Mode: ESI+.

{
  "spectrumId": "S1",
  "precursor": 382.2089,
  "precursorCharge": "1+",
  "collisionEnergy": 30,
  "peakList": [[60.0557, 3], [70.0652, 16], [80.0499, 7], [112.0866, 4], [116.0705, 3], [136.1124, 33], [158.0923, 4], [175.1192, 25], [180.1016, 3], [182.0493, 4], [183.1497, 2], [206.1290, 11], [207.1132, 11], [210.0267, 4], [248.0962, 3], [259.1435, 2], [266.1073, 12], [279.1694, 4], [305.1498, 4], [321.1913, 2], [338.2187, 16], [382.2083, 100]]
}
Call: Tentative formulas, best first: C17H28N5O5+, score 0.30. Mass differences fit CO2 to 338.2187. Small ions: 158.0923 C6H12N3O2+, 136.1124 C9H14N+, 116.0705 C5H10NO2+, 112.0866 C5H10N3+, 80.0499 C5H6N+, 70.0652 C4H8N+. Observed at 10.2 min.

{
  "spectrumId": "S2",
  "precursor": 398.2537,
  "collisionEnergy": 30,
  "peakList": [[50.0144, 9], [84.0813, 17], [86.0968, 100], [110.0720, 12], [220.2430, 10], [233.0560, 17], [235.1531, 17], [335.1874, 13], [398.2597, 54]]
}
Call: Small ions: 86.0968 C5H12N+, 84.0813 C5H10N+. Observed at 10.2 min.

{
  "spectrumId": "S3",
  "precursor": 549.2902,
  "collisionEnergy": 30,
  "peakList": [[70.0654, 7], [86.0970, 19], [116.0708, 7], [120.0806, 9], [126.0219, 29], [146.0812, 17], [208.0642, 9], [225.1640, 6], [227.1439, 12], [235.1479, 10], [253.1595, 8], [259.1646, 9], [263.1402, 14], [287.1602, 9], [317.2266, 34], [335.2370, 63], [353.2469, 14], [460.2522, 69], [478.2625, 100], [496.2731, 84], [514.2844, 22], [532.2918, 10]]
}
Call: Likely formula C27H40N4O8 ([M+H]+, ion C27H41N4O8+). A better scan would help confirm this. The spectrum may be mixed. Observed at 10.2 min.
Peaks:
  70.0654 = C4H8N+
  86.0970 = C5H12N+
  116.0708 = C5H10NO2+
  120.0806 = C8H10N+
  146.0812 = C6H12NO3+
  225.1640 = C17H21+
  227.1439 = C16H19O+
  235.1479 = C18H19+
  253.1595 = C18H21O+
  259.1646 = C12H23N2O4+
  263.1402 = C14H19N2O3+
  287.1602 = C13H23N2O5+
  317.2266 = C24H29+
  335.2370 = C24H31O+
  460.2522 = C20H36N4O8+•

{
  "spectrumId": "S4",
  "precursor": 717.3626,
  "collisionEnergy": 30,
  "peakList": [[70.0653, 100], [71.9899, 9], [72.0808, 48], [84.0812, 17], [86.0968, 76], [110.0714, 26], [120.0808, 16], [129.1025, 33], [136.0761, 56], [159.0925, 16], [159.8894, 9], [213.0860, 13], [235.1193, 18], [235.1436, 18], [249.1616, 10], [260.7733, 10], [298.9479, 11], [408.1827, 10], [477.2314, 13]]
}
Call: Small ions: 136.0761 C8H10NO+, 129.1025 C6H13N2O+, 120.0808 C8H10N+, 110.0714 C5H8N3+, 86.0968 C5H12N+, 84.0812 C5H10N+, 72.0808 C4H10N+, 70.0653 C4H8N+. Observed at 10.2 min.

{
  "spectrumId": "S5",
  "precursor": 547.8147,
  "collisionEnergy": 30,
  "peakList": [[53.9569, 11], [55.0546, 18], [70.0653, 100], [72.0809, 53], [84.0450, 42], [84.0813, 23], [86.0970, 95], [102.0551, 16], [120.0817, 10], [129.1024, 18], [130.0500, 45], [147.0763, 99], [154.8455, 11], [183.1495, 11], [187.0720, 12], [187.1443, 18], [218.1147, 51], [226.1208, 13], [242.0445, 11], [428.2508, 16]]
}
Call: Small ions: 147.0763 C5H11N2O3+, 130.0500 C5H8NO3+, 129.1024 C6H13N2O+, 102.0551 C4H8NO2+, 86.0970 C5H12N+, 84.0813 C5H10N+, 84.0450 C4H6NO+, 72.0809 C4H10N+, 70.0653 C4H8N+, 55.0546 C4H7+. The spectrum may be mixed. Observed at 10.2 min.

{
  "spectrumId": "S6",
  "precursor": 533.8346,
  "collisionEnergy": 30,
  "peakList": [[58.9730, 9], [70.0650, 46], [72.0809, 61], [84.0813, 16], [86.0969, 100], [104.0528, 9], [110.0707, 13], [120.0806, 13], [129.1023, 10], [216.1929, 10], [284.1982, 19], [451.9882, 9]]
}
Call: Small ions: 129.1023 C6H13N2O+, 120.0806 C8H10N+, 86.0969 C5H12N+, 84.0813 C5H10N+, 72.0809 C4H10N+, 70.0650 C4H8N+. Observed at 10.2 min.

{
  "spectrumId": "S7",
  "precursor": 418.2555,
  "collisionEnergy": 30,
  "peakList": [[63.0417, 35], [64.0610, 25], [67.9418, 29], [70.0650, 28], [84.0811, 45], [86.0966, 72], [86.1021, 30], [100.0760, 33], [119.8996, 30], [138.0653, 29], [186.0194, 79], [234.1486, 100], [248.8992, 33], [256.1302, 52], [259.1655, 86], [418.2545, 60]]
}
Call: Small ions: 100.0760 C5H10NO+, 86.0966 C5H12N+, 84.0811 C5H10N+, 70.0650 C4H8N+. Observed at 10.3 min.

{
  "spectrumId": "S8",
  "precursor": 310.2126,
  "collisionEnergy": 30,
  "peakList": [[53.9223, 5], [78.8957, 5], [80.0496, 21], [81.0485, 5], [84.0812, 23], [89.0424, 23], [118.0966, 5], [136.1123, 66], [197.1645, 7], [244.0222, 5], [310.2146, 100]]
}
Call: Small ions: 136.1123 C9H14N+, 84.0812 C5H10N+, 80.0496 C5H6N+. Observed at 10.3 min.

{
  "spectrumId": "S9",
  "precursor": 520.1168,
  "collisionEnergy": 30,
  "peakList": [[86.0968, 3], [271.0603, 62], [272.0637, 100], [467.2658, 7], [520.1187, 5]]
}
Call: Ion formula probably C24H23O13+. The selected precursor is its M+1 isotope peak. Observed at 10.3 min.

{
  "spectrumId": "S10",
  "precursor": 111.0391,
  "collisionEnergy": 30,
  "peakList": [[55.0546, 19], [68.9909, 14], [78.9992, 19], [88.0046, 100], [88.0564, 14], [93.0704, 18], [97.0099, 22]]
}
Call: No confident match or formula. The spectrum may be mixed. Observed at 10.3 min.

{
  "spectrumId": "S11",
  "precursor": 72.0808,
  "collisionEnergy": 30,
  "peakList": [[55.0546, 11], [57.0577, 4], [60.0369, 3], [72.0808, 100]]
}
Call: Ion formula C4H10N+; adduct and structure open. Possibly formed in the source. Observed at 10.3 min.
Peaks:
  55.0546 = C4H7+
  72.0808 = C4H10N+ (precursor)

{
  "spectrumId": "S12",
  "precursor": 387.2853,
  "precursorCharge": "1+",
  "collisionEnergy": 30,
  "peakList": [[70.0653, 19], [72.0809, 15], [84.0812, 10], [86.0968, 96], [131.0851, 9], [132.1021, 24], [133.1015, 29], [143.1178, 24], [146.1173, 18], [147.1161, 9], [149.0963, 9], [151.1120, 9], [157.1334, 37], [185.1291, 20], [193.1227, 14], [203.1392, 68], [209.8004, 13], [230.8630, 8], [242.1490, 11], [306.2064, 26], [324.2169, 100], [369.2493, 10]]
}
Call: Tentative formulas, best first: C20H39N2O5+, score 0.78. Top candidate: [M+H]+ of C20H38N2O5. Under C20H39N2O5+: main product ions: 324.2169 C18H30NO4+, 306.2064 C18H28NO3+, 203.1392 C9H19N2O3+, 193.1227 C12H17O2+, 185.1291 C9H17N2O2+, 157.1334 C8H17N2O+, 151.1120 C10H15O+, 149.0963 C10H13O+, 147.1161 C11H15+, 146.1173 C7H16NO2+, 143.1178 C7H15N2O+, 133.1015 C10H13+, 132.1021 C6H14NO2+, 131.0851 C10H11+, 86.0968 C5H12N+, 84.0812 C5H10N+, 72.0809 C4H10N+, 70.0653 C4H8N+. Observed at 10.3 min.

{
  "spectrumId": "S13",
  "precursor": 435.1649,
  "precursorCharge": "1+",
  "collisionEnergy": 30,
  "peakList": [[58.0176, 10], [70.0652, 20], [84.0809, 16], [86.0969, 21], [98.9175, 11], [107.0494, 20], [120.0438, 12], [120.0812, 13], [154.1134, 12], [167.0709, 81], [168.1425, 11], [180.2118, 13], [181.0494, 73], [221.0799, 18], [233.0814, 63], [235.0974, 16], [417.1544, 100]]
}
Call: Mass differences fit H2O to 417.1544. Small ions: 167.0709 C9H11O3+, 120.0812 C8H10N+, 107.0494 C7H7O+, 86.0969 C5H12N+, 84.0809 C5H10N+, 70.0652 C4H8N+. Observed at 10.3 min.

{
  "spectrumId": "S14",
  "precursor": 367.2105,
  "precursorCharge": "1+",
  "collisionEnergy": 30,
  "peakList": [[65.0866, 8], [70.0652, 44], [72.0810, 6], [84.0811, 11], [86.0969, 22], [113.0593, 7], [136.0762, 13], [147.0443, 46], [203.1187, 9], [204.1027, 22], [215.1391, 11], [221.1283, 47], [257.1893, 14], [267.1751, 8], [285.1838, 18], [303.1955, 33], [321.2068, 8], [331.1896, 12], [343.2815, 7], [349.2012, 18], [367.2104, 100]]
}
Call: Mass differences fit H2O to 349.2012, 2 H2O to 331.1896, CH2O2 + H2O to 303.1955. Small ions: 136.0762 C8H10NO+, 86.0969 C5H12N+, 84.0811 C5H10N+, 72.0810 C4H10N+, 70.0652 C4H8N+. Observed at 10.3 min.

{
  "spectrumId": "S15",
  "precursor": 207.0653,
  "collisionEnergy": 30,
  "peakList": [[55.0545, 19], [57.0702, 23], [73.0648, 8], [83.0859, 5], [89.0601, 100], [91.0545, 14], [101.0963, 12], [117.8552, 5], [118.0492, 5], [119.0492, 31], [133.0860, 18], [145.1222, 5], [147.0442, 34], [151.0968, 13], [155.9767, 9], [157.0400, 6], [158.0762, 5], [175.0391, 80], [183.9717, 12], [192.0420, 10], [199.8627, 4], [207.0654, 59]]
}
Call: Ion formula probably C11H11O4+. This spectrum alone may not be enough to confirm it. The spectrum may be mixed. Observed at 10.4 min.
Peaks:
  55.0545 = C4H7+
  91.0545 = C7H7+
  119.0492 = C8H7O+
  147.0442 = C9H7O2+
  175.0391 = C10H7O3+
  192.0420 = C10H8O4+•
  207.0654 = C11H11O4+ (precursor)

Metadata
Acquired on: Thermo Q Exactive Orbitrap
Run type: pooled QC
Sample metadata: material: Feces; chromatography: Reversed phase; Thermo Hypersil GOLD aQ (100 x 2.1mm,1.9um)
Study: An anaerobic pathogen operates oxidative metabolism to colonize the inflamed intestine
